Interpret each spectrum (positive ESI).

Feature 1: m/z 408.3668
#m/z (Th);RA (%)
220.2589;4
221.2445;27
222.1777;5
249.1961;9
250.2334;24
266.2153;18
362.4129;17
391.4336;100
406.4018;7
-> Tentative composition C22H50NO5+. This ion alone may not settle the call. Much of the strong signal is not assigned to this ion. tR 1676 s.

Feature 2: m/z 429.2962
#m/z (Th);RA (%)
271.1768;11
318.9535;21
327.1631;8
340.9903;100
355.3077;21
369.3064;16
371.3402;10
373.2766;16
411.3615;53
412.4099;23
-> The ion is C22H46KO5+. This ion alone may not settle the call. Much of the strong signal is not assigned to this ion. tR 1693 s.

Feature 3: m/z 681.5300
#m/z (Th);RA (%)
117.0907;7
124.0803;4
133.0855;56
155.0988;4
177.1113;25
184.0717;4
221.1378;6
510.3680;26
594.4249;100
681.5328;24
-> Ranked ion formulas (unconfirmed): C39H74N2O5P+ (94% of fragment height). By mass alone: 117.0907 C6H13O2+. tR 1714 s.

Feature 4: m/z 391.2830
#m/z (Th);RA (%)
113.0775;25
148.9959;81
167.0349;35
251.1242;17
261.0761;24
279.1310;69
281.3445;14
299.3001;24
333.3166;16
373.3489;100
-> Tentative composition C24H39O4+. Much of the strong signal is not assigned to this ion. tR 1761 s.

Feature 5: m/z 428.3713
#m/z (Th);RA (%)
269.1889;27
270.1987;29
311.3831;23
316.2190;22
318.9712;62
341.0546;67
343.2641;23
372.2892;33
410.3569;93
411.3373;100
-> Tentative composition C25H50NO4+. Much of the strong signal is not assigned to this ion. tR 1801 s.

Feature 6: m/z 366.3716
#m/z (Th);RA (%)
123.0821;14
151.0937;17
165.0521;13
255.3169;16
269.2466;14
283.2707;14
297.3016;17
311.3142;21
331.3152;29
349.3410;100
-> Tentative composition C24H48NO+. Much of the strong signal is not assigned to this ion. tR 1805 s.

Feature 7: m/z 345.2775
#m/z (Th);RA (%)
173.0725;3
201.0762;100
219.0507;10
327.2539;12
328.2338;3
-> Tentative composition C23H37O2+. This scan alone may not settle the call. Much of the strong signal is not assigned to this ion. tR 1808 s.

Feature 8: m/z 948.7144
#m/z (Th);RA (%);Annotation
97.1009;11;C7H13+
111.1166;6;C8H15+
117.0907;18;C6H13O2+
131.0698;8;C6H11O3+
133.0854;100;C6H13O3+
177.1114;25;C8H17O4+
227.2011;6;C14H27O2+
255.2299;6;C16H31O2+
-> [M+NH4]+ of C48H98O16; a weak lead is CCCCCCCCCCCCCCCCCCOCCOCCOCCOCCOCCOCCOCCOCCOCCOCCOCCOCCOCCOCCOCCO or something close to it. Likely class: Organooxygen compounds. Estimated probability 0.61. tR 1896 s.
Possible structures for C48H98O16 [M+NH4]+ (probability): CCCCCCCCCCCCCCCCCCOCCOCCOCCOCCOCCOCCOCCOCCOCCOCCOCCOCCOCCOCCOCCO (0.61) | not listed (0.39)

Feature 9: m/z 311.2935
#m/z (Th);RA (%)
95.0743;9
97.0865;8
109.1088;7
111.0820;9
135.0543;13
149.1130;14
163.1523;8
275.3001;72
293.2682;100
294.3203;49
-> Tentative composition C20H39O2+. Much of the strong signal is not assigned to this ion. tR 1907 s.

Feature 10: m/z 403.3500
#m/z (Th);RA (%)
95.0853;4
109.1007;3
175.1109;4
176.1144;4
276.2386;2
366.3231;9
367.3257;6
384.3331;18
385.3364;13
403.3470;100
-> By mass alone: 109.1007 C8H13+, 95.0853 C7H11+. tR 1988 s.

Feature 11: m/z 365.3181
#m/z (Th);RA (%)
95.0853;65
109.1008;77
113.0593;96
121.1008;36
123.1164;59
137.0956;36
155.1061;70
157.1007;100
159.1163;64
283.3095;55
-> By mass alone: 159.1163 C12H15+, 157.1007 C12H13+, 123.1164 C9H15+, 121.1008 C9H13+, 109.1008 C8H13+, 95.0853 C7H11+. tR 1995 s.

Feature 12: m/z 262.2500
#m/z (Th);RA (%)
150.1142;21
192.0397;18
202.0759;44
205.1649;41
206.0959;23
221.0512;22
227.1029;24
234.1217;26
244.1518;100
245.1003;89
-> No confident match or formula. tR 1997 s.

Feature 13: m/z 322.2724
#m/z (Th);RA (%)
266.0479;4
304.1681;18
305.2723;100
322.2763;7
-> Tentative composition C20H36NO2+. tR 2018 s.

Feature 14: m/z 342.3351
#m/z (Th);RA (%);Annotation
314.3406;69;C20H44NO+ (loss of CO)
324.3250;32;C21H42NO+ (loss of H2O)
342.3354;100;precursor
-> Likely formula C21H43NO2 ([M+H]+, ion C21H44NO2+). Estimated probability 0.89. tR 2034 s.

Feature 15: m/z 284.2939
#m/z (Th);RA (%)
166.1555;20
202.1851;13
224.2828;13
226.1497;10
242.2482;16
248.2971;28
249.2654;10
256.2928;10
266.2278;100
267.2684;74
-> The ion is C18H38NO+. Much of the strong signal is not assigned to this ion. tR 2044 s.

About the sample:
Species: Homo sapiens
Mass spectrometer: LTQ Orbitrap Velos
Time: 24 h
Method: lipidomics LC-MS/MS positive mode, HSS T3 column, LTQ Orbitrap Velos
Material: primary human airway epithelial cells
Treatment: icMERS-CoV infection
Data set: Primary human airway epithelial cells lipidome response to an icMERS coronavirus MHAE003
